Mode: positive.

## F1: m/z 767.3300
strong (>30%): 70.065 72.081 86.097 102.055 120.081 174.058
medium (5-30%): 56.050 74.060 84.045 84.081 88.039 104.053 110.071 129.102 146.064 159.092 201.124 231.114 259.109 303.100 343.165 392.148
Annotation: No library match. No formula scored well. Fragments with one fitting formula: 159.092 C10H11N2+, 120.081 C8H10N+, 110.071 C5H8N3+, 102.055 C4H8NO2+, 88.039 C3H6NO2+, 86.097 C5H12N+, 84.081 C5H10N+, 84.045 C4H6NO+, 74.060 C3H8NO+, 72.081 C4H10N+, 70.065 C4H8N+, 56.050 C3H6N+. Possible markers: 120.081 (phenylalanine immonium), 110.071 (histidine immonium), 86.097 (leucine or isoleucine immonium). Retention 3.7 min.

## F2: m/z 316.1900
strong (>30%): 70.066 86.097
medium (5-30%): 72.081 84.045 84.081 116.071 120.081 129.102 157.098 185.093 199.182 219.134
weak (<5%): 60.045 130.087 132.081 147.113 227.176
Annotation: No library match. Candidate ion formulas, none certain: C19H26NO3+ (score 0.29, explains 59%). Fragments with one fitting formula: 120.081 C8H10N+, 116.071 C5H10NO2+, 86.097 C5H12N+, 84.081 C5H10N+, 84.045 C4H6NO+, 72.081 C4H10N+, 70.066 C4H8N+. Possible markers: 86.097 (leucine or isoleucine immonium), 84.081 (lysine or pipecolate immonium), 70.066 (proline immonium). Retention 1.5 min.

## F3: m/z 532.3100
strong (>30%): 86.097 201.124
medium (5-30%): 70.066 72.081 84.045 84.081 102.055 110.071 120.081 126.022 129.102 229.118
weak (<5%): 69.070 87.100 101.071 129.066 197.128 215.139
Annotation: Best ion formula, uncertain: C25H43N5NaO6+. Retention 3.9 min.
Peak assignments: 229.118: C10H17N2O4+; 215.139: C10H19N2O3+; 201.124: C9H17N2O3+; 129.066: C5H9N2O2+; 120.081: C8H10N+; 110.071: C5H8N3+; 102.055: C4H8NO2+; 101.071: C4H9N2O+; 86.097: C5H12N+; 84.081: C5H10N+; 84.045: C4H6NO+; 72.081: C4H10N+; 70.066: C4H8N+; 69.070: C5H9+

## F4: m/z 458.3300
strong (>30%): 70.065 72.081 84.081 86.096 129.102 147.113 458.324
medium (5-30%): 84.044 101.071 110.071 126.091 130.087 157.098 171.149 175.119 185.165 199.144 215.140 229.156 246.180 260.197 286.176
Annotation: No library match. No formula scored well. Fragments with one fitting formula: 171.149 C9H19N2O+, 157.098 C7H13N2O2+, 147.113 C6H15N2O2+, 130.087 C6H12NO2+, 126.091 C7H12NO+, 110.071 C5H8N3+, 101.071 C4H9N2O+, 86.096 C5H12N+, 84.081 C5H10N+, 84.044 C4H6NO+, 72.081 C4H10N+, 70.065 C4H8N+. Possible markers: 110.071 (histidine immonium), 86.096 (leucine or isoleucine immonium), 84.081 (lysine or pipecolate immonium). Retention 0.8 min.

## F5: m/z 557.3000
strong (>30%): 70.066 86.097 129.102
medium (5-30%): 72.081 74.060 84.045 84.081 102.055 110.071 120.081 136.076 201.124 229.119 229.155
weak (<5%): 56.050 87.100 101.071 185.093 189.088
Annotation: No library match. No formula scored well. Fragments with one fitting formula: 136.076 C8H10NO+, 120.081 C8H10N+, 110.071 C5H8N3+, 102.055 C4H8NO2+, 86.097 C5H12N+, 84.081 C5H10N+, 84.045 C4H6NO+, 74.060 C3H8NO+, 72.081 C4H10N+, 70.066 C4H8N+. Possible markers: 120.081 (phenylalanine immonium), 86.097 (leucine or isoleucine immonium), 84.081 (lysine or pipecolate immonium). Retention 3.9 min.

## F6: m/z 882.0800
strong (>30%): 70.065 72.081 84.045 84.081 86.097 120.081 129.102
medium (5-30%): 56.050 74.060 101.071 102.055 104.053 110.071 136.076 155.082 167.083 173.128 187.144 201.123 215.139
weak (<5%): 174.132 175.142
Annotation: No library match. No formula scored well. Fragments with one fitting formula: 173.128 C8H17N2O2+, 155.082 C7H11N2O2+, 136.076 C8H10NO+, 120.081 C8H10N+, 110.071 C5H8N3+, 102.055 C4H8NO2+, 101.071 C4H9N2O+, 86.097 C5H12N+, 84.081 C5H10N+, 84.045 C4H6NO+, 74.060 C3H8NO+, 72.081 C4H10N+, 70.065 C4H8N+, 56.050 C3H6N+. Possible markers: 120.081 (phenylalanine immonium), 110.071 (histidine immonium), 86.097 (leucine or isoleucine immonium). Retention 4.0 min.

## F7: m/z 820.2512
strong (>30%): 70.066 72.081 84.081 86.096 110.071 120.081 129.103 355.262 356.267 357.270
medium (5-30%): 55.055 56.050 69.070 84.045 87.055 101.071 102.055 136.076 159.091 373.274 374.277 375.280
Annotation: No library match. No formula scored well. Fragments with one fitting formula: 159.091 C10H11N2+, 136.076 C8H10NO+, 120.081 C8H10N+, 110.071 C5H8N3+, 102.055 C4H8NO2+, 101.071 C4H9N2O+, 87.055 C3H7N2O+, 86.096 C5H12N+, 84.081 C5H10N+, 84.045 C4H6NO+, 72.081 C4H10N+, 70.066 C4H8N+, 69.070 C5H9+, 56.050 C3H6N+, 55.055 C4H7+. Possible markers: 136.076 (tyrosine immonium), 120.081 (phenylalanine immonium), 110.071 (histidine immonium). Retention 5.0 min.

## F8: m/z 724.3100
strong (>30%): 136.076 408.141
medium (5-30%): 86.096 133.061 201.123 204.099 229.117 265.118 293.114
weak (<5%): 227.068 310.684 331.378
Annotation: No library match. No formula scored well. Fragments with one fitting formula: 136.076 C8H10NO+, 86.096 C5H12N+. Possible markers: 136.076 (tyrosine immonium), 86.096 (leucine or isoleucine immonium). Retention 1.9 min.

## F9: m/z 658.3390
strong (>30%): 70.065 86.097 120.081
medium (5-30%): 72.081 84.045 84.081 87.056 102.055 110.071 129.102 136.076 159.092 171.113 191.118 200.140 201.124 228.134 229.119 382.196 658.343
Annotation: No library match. No formula scored well. Fragments with one fitting formula: 171.113 C8H15N2O2+, 159.092 C10H11N2+, 136.076 C8H10NO+, 120.081 C8H10N+, 110.071 C5H8N3+, 102.055 C4H8NO2+, 87.056 C3H7N2O+, 86.097 C5H12N+, 84.081 C5H10N+, 84.045 C4H6NO+, 72.081 C4H10N+, 70.065 C4H8N+. Possible markers: 120.081 (phenylalanine immonium), 110.071 (histidine immonium), 86.097 (leucine or isoleucine immonium). Retention 3.2 min.

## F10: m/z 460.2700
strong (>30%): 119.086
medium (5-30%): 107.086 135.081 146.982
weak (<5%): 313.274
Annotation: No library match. Candidate ion formulas, none certain: C26H38NO6+ (score 0.66, explains 66%). Assuming C26H38NO6+: peaks explained: 135.081 C9H11O+, 119.086 C9H11+, 107.086 C8H11+. Retention 6.1 min.

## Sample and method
Species: Mus musculus
Mass spectrometer: Q Exactive
Study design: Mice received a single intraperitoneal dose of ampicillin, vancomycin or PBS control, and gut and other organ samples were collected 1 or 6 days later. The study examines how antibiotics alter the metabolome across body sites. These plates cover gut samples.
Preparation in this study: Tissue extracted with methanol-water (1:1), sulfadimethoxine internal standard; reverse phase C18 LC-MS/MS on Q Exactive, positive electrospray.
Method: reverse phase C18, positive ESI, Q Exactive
Extract: methanol-water (1:1)
Material: ileum
Title: ABX 3D Mouse Plates 1-16
